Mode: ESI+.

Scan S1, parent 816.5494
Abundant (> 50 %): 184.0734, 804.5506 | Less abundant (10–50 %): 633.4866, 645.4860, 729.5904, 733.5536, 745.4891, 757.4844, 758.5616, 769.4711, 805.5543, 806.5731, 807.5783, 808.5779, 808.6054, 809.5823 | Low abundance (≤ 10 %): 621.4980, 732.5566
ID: Ion formula probably C45H80NNaO8P+. RT 365 s.

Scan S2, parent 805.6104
Abundant (> 50 %): 184.0733 [C5H15NO4P+], 760.5836 [C42H83NO8P+ (CH3NO lost)] | Less abundant (10–50 %): 185.0757, 664.5449 [C40H75NO4P+] | Low abundance (≤ 10 %): 605.5325, 605.5648, 746.5651 [C41H81NO8P+ (C2H5NO lost)], 747.5961 [C41H84N2O7P+ (C2H2O2 lost)], 761.5954, 784.5839, 788.5824 [C43H83NO9P+ (NH3 lost)], 794.6161
ID: Ion formula probably C43H86N2O9P+. RT 400 s.

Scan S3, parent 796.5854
Abundant (> 50 %): 796.5875 [C45H83NO8P+ (precursor)] | Less abundant (10–50 %): 184.0735 [C5H15NO4P+], 580.5370 | Low abundance (≤ 10 %): 185.0756, 579.5334 [C37H71O4+], 760.5832, 779.5623 [C45H80O8P+ (NH3 lost)], 782.5660 [C44H81NO8P+ (CH2 lost)]
ID: Ion formula probably C45H83NO8P+. Estimated probability 0.65. RT 397 s.

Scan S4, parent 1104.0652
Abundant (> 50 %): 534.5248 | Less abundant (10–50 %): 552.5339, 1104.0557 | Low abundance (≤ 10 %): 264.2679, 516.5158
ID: Ion formula probably C70H139N2O6+. Much of the strong signal is not assigned to this ion. RT 436 s.

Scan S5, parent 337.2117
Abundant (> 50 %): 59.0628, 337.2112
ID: Ion formula probably C18H29N2O4+. Much of the strong signal is not assigned to this ion. RT 457 s.

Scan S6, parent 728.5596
Abundant (> 50 %): 728.5585 [C41H79NO7P+ (precursor)] | Less abundant (10–50 %): 337.2737 [C21H37O3+], 392.2929, 587.5405 [C39H71O3+] | Low abundance (≤ 10 %): 294.3146, 307.2988 [C21H39O+], 339.2900 [C21H39O3+], 390.2770, 460.2820 [C23H43NO6P+], 710.5501 [C41H77NO6P+ (H2O lost)]
ID: A weak lead: PE O-36:3, C41H78NO7P, [M+H]+. Estimated probability 0.52. RT 445 s.

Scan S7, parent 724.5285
Abundant (> 50 %): 724.5266 [C41H75NO7P+ (precursor)] | Less abundant (10–50 %): 337.2719 [C21H37O3+], 388.2603 [C20H39NO4P+], 583.5086 [C39H67O3+] | Low abundance (≤ 10 %): 335.2562 [C21H35O3+], 460.2784
ID: A weak lead: PE O-36:5, C41H74NO7P, [M+H]+. Estimated probability 0.61. RT 386 s.

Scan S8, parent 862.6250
Abundant (> 50 %): 520.5084 [C34H66NO2+], 844.6132 [C46H86NO12+ (H2O lost)], 862.6242 [C46H88NO13+ (precursor)] | Less abundant (10–50 %): 264.2680 [C18H34N+], 538.5203 [C34H68NO3+] | Low abundance (≤ 10 %): 502.5001 [C34H64NO+], 682.5624 [C40H76NO7+], 804.5538 [C43H80O13+•], 845.5571
ID: A weak lead: Hex2Cer 34:1;O2, C46H87NO13, [M+H]+. Estimated probability 0.67. RT 360 s.

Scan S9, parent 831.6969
Abundant (> 50 %): 831.6939 [C47H96N2O7P+ (precursor)] | Less abundant (10–50 %): 184.0730 [C5H15NO4P+], 773.6505 [C44H90N2O6P+ (C3H6O lost)]
ID: Probably SM 42:1;O3, C47H95N2O7P, as [M+H]+. This scan alone may not settle the call. Estimated probability 0.73. RT 450 s.

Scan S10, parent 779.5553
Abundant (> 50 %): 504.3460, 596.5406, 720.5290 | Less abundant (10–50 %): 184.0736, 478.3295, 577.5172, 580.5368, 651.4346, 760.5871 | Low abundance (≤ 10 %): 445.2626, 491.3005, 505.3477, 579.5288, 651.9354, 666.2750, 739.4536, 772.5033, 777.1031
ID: Ion formula probably C43H81NaO8P+. Another ion of the same compound would help confirm this. RT 402 s.

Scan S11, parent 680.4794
Abundant (> 50 %): 663.4510 [C42H64O4P+ (NH3 lost)] | Less abundant (10–50 %): 495.2642 [C30H40O4P+], 551.3270 [C34H48O4P+], 607.3892 [C38H56O4P+ (C4H11N lost)], 680.4774 [C42H67NO4P+ (precursor)] | Low abundance (≤ 10 %): 439.2029 [C26H32O4P+]
ID: Likely Tris(2,4-di-tert-butylphenyl)phosphate, CC(C)(C)c1ccc(OP(=O)(Oc2ccc(C(C)(C)C)cc2C(C)(C)C)Oc2ccc(C(C)(C)C)cc2C(C)(C)C)c(C(C)(C)C)c1 (C42H63O4P, [M+NH4]+). Class: Organic phosphoric acids and derivatives. Estimated probability 0.73. RT 458 s.
Structure candidates for C42H63O4P [M+NH4]+, most likely first: Tris(2,4-di-tert-butylphenyl)phosphate, CC(C)(C)c1ccc(OP(=O)(Oc2ccc(C(C)(C)C)cc2C(C)(C)C)Oc2ccc(C(C)(C)C)cc2C(C)(C)C)c(C(C)(C)C)c1: 73% | tris(3,5-ditert-butylphenyl) phosphate, CC(C)(C)c1cc(OP(=O)(Oc2cc(C(C)(C)C)cc(C(C)(C)C)c2)Oc2cc(C(C)(C)C)cc(C(C)(C)C)c2)cc(C(C)(C)C)c1: 4% | none of these: 23%

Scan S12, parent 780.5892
Abundant (> 50 %): 780.5885 [C45H83NO7P+ (precursor)] | Less abundant (10–50 %): 389.3052 [C25H41O3+], 392.2942 | Low abundance (≤ 10 %): 307.3013, 512.3117 [C27H47NO6P+], 639.5681 [C43H75O3+], 762.5859
ID: A weak lead: PE O-40:5, C45H82NO7P, [M+H]+. Estimated probability 0.52. RT 462 s.

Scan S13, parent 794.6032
Abundant (> 50 %): 653.5521, 794.5915 | Less abundant (10–50 %): 184.0736 [C5H15NO4P+]
ID: Likely formula C46H84NO7P ([M+H]+, ion C46H85NO7P+). Class: Glycerophospholipids. Estimated probability 0.85. RT 423 s.

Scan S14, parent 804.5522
Abundant (> 50 %): 804.5511 [C44H80NNaO8P+ (precursor)] | Less abundant (10–50 %): 621.4855, 745.4786 [C41H71NaO8P+ (C3H9N lost)] | Low abundance (≤ 10 %): 146.9811 [C2H5NaO4P+], 599.5024, 746.5599, 801.9867
ID: Likely formula C44H80NO8P ([M+Na]+, ion C44H80NNaO8P+). Class: Glycerophospholipids. Estimated probability 0.74. RT 359 s.

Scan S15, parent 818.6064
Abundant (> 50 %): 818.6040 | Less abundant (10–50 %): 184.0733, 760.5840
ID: Ion formula probably C48H85NO7P+. This scan alone may not settle the call. RT 398 s.

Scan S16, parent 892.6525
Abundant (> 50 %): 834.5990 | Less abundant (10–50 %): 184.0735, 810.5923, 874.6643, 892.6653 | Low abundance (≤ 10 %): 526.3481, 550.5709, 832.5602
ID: Ion formula probably C48H94NO11S+. This scan alone may not settle the call. RT 410 s.

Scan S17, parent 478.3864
Abundant (> 50 %): 88.1121 [C5H14N+], 478.3922 [C29H52NO4+ (precursor)]
ID: Ion formula probably C29H52NO4+. This scan alone may not settle the call. Estimated probability 0.84. RT 421 s.

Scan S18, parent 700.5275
Abundant (> 50 %): 337.2737 [C21H37O3+], 700.5268 [C39H75NO7P+ (precursor)] | Less abundant (10–50 %): 364.2608, 559.5071 [C37H67O3+] | Low abundance (≤ 10 %): 266.2827, 279.2675 [C19H35O+], 460.2810 [C23H43NO6P+], 682.5164
ID: A weak lead: PE O-34:3, C39H74NO7P, [M+H]+. Estimated probability 0.58. RT 406 s.

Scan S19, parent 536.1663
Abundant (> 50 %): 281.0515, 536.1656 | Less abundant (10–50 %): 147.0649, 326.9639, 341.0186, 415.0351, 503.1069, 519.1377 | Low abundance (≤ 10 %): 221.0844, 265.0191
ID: Reads as siloxane background ion. Estimated probability 0.95. RT 416 s.

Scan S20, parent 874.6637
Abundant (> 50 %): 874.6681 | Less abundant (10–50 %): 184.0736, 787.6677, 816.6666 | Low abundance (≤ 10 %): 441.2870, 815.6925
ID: Ion formula probably C52H93NO7P+. RT 463 s.

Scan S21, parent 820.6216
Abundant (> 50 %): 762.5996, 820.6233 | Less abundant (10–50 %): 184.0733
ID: Ion formula probably C48H87NO7P+. This scan alone may not settle the call. RT 429 s.

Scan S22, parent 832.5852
Abundant (> 50 %): 832.5829 [C46H84NNaO8P+ (precursor)] | Less abundant (10–50 %): 649.5161, 773.5068 [C43H75NaO8P+ (C3H9N lost)] | Low abundance (≤ 10 %): 184.0734, 627.5345, 787.5997, 810.5957
ID: Likely formula C46H84NO8P ([M+Na]+, ion C46H84NNaO8P+). Class: Glycerophospholipids. Estimated probability 0.80. RT 412 s.

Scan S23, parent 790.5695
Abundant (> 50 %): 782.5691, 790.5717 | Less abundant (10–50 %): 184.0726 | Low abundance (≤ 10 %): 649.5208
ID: Ion formula probably C46H81NO7P+. RT 375 s.

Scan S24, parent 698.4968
Abundant (> 50 %): 681.4703 [C42H65O7+ (NH3 lost)] | Less abundant (10–50 %): 119.0854 [C9H11+], 698.4998 [C42H68NO7+ (precursor)]
ID: Ion formula probably C42H68NO7+. Estimated probability 0.58. RT 373 s.
Structure candidates for C42H64O7 [M+NH4]+, most likely first: CCCCCCCCCCCCCCCCCC(=O)OCC(O)C1OC(c2ccc(C)c(C)c2)OC2COC(c3ccc(C)c(C)c3)OC21: 14% | none of these: 86%

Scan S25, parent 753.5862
Abundant (> 50 %): 753.5873 [C41H83N2NaO6P+ (precursor)] | Less abundant (10–50 %): 570.5224, 694.5138 [C38H74NNaO6P+ (C3H9N lost)] | Low abundance (≤ 10 %): 581.5397
ID: Probably SM 36:1;O2, C41H83N2O6P, as [M+Na]+. Estimated probability 0.82. RT 394 s.

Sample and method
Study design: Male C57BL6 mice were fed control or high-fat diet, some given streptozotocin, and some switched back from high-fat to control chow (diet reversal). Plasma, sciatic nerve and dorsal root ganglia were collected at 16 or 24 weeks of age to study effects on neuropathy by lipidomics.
Run type: pooled QC
Dataset: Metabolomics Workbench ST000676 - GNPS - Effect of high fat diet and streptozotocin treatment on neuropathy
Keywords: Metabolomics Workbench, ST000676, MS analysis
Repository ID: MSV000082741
